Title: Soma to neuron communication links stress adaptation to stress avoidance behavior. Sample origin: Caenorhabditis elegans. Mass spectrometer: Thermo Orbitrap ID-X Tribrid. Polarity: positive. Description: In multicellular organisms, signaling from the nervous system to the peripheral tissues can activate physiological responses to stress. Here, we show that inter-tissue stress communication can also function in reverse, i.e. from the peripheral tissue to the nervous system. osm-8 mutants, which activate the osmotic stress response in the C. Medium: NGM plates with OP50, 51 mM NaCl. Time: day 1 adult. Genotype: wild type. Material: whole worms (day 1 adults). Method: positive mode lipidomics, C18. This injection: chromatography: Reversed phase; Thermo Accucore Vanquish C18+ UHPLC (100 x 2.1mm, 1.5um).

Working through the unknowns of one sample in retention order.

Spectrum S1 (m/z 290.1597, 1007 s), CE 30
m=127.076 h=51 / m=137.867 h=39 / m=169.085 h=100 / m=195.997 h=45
Ion formula probably C13H24NO6+.

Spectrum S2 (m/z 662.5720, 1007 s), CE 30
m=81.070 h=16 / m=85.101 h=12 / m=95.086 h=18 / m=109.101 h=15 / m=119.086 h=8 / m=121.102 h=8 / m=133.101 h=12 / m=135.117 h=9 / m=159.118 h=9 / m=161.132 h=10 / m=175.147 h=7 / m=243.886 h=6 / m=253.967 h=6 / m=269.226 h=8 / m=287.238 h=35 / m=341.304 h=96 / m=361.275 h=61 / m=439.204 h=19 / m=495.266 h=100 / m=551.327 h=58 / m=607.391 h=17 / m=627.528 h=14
Ion formula C41H76NO5+; adduct and structure open.

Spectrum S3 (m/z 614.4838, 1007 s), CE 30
m=89.060 h=100 C4H9O2+ / m=133.086 h=97 C6H13O3+ / m=188.870 h=24 / m=338.175 h=22
Tentatively CCCCCCCCCCCCCOCCOCCOCCOCCOCCOCCOCCOCCOCCO or a related isomer (C31H64O10, [M+NH4]+). Confidence 0.51.
Candidates for C31H64O10 [M+NH4]+, with the chance of each: CCCCCCCCCCCCCOCCOCCOCCOCCOCCOCCOCCOCCOCCO: 0.37; none of these: 0.63

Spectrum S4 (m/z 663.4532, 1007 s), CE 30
m=76.039 h=3 / m=80.114 h=3 / m=81.070 h=4 / m=93.070 h=5 C7H9+ / m=95.086 h=7 C7H11+ / m=109.101 h=4 / m=121.101 h=5 C9H13+ / m=133.101 h=4 / m=135.116 h=3 / m=175.149 h=4 / m=186.130 h=3 / m=250.182 h=3 / m=287.235 h=7 C20H31O+ / m=341.304 h=20 / m=342.308 h=10 / m=361.274 h=12 / m=362.277 h=7 / m=439.203 h=24 C26H32O4P+ / m=495.265 h=100 C30H40O4P+ / m=496.270 h=5 / m=551.328 h=55 C34H48O4P+ / m=552.332 h=6 / m=607.391 h=25 C38H56O4P+ loss of C4H8 / m=628.547 h=5 / m=663.461 h=11
[M+H]+ of C42H63O4P, probably Tris(2,4-di-tert-butylphenyl)phosphate, CC(C)(C)c1ccc(OP(=O)(Oc2ccc(C(C)(C)C)cc2C(C)(C)C)Oc2ccc(C(C)(C)C)cc2C(C)(C)C)c(C(C)(C)C)c1. Class: Organic phosphoric acids and derivatives. Confidence 0.76. The spectrum may be mixed.
Candidates for C42H63O4P [M+H]+, with the chance of each: Tris(2,4-di-tert-butylphenyl)phosphate, CC(C)(C)c1ccc(OP(=O)(Oc2ccc(C(C)(C)C)cc2C(C)(C)C)Oc2ccc(C(C)(C)C)cc2C(C)(C)C)c(C(C)(C)C)c1: 0.76; tris(3,5-ditert-butylphenyl) phosphate, CC(C)(C)c1cc(OP(=O)(Oc2cc(C(C)(C)C)cc(C(C)(C)C)c2)Oc2cc(C(C)(C)C)cc(C(C)(C)C)c2)cc(C(C)(C)C)c1: 0.04; none of these: 0.20

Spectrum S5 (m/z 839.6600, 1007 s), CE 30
m=146.982 h=8 C2H5NaO4P+ / m=184.073 h=5 / m=616.613 h=2 / m=656.595 h=100 / m=657.595 h=14 / m=780.397 h=3 / m=780.586 h=89 C43H84NNaO7P+ loss of C3H9N / m=780.769 h=4 / m=781.596 h=8 / m=839.654 h=23 C46H93N2NaO7P+ (precursor)
Likely the lipid SM 41:1;O3 (C46H93N2O7P, [M+Na]+). Confidence 0.78.

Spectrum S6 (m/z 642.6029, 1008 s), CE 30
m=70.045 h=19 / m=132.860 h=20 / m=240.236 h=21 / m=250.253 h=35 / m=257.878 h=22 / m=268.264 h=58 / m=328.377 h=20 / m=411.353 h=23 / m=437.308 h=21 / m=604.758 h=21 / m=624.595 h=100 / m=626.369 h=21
Ion formula probably C39H80NO5+.

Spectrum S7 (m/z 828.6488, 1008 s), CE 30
m=95.085 h=10 C7H11+ / m=107.086 h=14 C8H11+ / m=109.102 h=13 C8H13+ / m=119.085 h=5 C9H11+ / m=121.101 h=9 C9H13+ / m=133.102 h=6 / m=134.926 h=5 / m=135.117 h=9 C10H15+ / m=149.132 h=8 C11H17+ / m=184.073 h=100 C5H15NO4P+ / m=197.080 h=68 C10H13O4+ / m=372.742 h=5 / m=465.560 h=5
Ion formula C47H91NO8P+; adduct and structure open. A better scan would help confirm this. Confidence 0.91.

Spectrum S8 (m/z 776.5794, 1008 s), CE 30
m=184.073 h=100 C5H15NO4P+ / m=185.077 h=11 / m=250.253 h=5 / m=427.899 h=3 / m=605.548 h=26 C39H73O4+ / m=617.608 h=7 / m=635.610 h=4
Likely the lipid PS O-36:1 (C42H82NO9P, [M+H]+). A better scan would help confirm this. Confidence 0.89.

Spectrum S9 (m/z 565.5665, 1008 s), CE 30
m=71.086 h=73 C5H11+ / m=231.055 h=31 / m=272.987 h=27 / m=282.279 h=62 C18H36NO+ / m=310.311 h=100 / m=327.336 h=31 C20H43N2O+
Ion formula probably C36H73N2O2+. Confidence 0.89.
Candidates for C36H72N2O2 [M+H]+, with the chance of each: N-[2-(hexadecanoylamino)ethyl]octadecanamide, CCCCCCCCCCCCCCCCCC(=O)NCCNC(=O)CCCCCCCCCCCCCCC: 0.20; N-[4-(hexadecanoylamino)butyl]hexadecanamide, CCCCCCCCCCCCCCCC(=O)NCCCCNC(=O)CCCCCCCCCCCCCCC: 0.15; none of these: 0.65

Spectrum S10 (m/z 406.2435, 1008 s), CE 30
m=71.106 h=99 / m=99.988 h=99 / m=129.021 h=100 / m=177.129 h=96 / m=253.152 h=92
Ion formula probably C19H36NO8+. A better scan would help confirm this. Some main peaks are unassigned, so the spectrum may be mixed.

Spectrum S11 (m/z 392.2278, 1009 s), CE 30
m=57.070 h=6 C4H9+ / m=71.085 h=9 C5H11+ / m=82.093 h=4 / m=103.042 h=4 / m=149.023 h=100 C8H5O3+ / m=150.027 h=37 / m=167.033 h=8 C8H7O4+ / m=168.037 h=7 / m=174.064 h=4
Ion formula probably C18H34NO8+. The call may need more than this one scan. Confidence 0.73. The spectrum may be mixed.

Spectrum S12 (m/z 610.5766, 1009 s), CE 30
m=74.985 h=13 / m=224.237 h=15 C15H30N+ / m=236.237 h=100 C16H30N+ / m=254.249 h=18 / m=314.766 h=12 / m=370.171 h=14
A weak lead: Cer 38:1;O3, C38H75NO4, [M+H]+. A better scan would help confirm this. Confidence 0.66.

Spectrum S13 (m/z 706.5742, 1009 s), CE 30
m=85.101 h=50 C6H13+ / m=322.778 h=16 / m=385.891 h=18 / m=444.034 h=17 / m=495.272 h=22 / m=566.554 h=100 / m=607.383 h=20
Ion formula C39H81NO7P+; adduct and structure open. Class: Glycerophospholipids. A better scan would help confirm this. Confidence 0.94.

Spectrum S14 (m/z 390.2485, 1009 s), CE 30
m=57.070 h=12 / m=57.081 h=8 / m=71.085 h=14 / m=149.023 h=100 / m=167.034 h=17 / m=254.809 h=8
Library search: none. Formula: undetermined. Low-mass fragments fit 71.085 C5H11+, 57.070 C4H9+.

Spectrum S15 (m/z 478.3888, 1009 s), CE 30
m=88.112 h=100 C5H14N+ / m=350.092 h=24 / m=361.124 h=25 / m=409.092 h=25
Ion formula probably C29H52NO4+. Class: Steroids and steroid derivatives. Confidence 0.89. The spectrum may be mixed.

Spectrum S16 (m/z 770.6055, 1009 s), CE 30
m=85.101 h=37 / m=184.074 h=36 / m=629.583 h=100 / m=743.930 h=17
Ion formula C44H85NO7P+; adduct and structure open.

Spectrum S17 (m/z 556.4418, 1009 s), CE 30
m=89.060 h=72 C4H9O2+ / m=89.088 h=37 / m=133.086 h=100 C6H13O3+ / m=175.103 h=36 / m=371.227 h=38 C16H35O9+ / m=404.739 h=42 / m=502.793 h=48
Tentatively Octaethylene glycol monododecyl ether, CCCCCCCCCCCCOCCOCCOCCOCCOCCOCCOCCOCCO or a related isomer (C28H58O9, [M+NH4]+). Class: Organooxygen compounds. Confidence 0.57.
Candidates for C28H58O9 [M+NH4]+, with the chance of each: Octaethylene glycol monododecyl ether, CCCCCCCCCCCCOCCOCCOCCOCCOCCOCCOCCOCCO: 0.57; none of these: 0.43

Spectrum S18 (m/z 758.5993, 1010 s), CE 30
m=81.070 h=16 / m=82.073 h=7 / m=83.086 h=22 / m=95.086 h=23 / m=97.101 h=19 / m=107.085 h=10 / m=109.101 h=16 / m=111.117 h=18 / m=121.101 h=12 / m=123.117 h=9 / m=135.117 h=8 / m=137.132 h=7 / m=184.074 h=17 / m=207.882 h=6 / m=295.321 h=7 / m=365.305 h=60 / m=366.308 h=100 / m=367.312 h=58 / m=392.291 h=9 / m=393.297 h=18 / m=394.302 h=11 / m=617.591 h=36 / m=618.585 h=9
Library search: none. Formula: undetermined. Low-mass fragments fit 135.117 C10H15+, 123.117 C9H15+, 121.101 C9H13+, 111.117 C8H15+, 109.101 C8H13+, 107.085 C8H11+, 97.101 C7H13+, 95.086 C7H11+, 83.086 C6H11+, 81.070 C6H9+.

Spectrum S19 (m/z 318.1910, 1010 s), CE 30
m=81.096 h=76 / m=97.065 h=70 C6H9O+ / m=99.044 h=100 C5H7O2+ / m=176.922 h=72
Ion formula probably C15H28NO6+. Confidence 0.62.
